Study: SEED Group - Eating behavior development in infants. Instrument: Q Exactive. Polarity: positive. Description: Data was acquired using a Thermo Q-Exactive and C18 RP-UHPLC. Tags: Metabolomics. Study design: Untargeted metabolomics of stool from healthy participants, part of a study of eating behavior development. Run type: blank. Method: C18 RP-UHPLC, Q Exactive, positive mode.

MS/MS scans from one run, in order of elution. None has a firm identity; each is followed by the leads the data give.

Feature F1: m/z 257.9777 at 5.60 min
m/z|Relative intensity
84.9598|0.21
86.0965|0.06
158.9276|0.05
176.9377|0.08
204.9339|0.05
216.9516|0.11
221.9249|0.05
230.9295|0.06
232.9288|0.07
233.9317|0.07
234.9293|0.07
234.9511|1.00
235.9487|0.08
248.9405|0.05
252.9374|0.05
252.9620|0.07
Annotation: Reads as inorganic or metal-containing ion.

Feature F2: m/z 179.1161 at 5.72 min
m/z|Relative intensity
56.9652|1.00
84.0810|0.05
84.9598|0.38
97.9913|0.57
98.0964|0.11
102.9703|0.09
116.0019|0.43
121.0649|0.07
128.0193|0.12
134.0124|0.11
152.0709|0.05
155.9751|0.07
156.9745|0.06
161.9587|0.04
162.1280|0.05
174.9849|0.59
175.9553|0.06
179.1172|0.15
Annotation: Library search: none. Formula: undetermined. By mass alone: 121.0649 C8H9O+, 98.0964 C6H12N+.

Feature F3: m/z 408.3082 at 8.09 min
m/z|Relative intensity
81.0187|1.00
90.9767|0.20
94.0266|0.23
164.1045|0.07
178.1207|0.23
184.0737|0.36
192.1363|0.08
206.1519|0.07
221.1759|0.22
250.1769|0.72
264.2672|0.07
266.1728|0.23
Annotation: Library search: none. Tentative formulas, best first: C22H43NNaO4+ (score 0.08, explains 92%).

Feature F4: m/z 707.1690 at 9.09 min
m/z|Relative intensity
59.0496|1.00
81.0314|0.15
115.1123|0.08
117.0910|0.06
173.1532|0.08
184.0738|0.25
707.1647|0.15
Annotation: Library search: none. Formula: undetermined. By mass alone: 117.0910 C6H13O2+, 115.1123 C7H15O+, 59.0496 C3H7O+.

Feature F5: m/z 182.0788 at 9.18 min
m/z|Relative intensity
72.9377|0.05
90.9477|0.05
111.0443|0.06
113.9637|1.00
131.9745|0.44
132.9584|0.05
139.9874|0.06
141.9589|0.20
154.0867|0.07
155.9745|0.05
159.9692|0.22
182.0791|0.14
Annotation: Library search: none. Formula: undetermined.
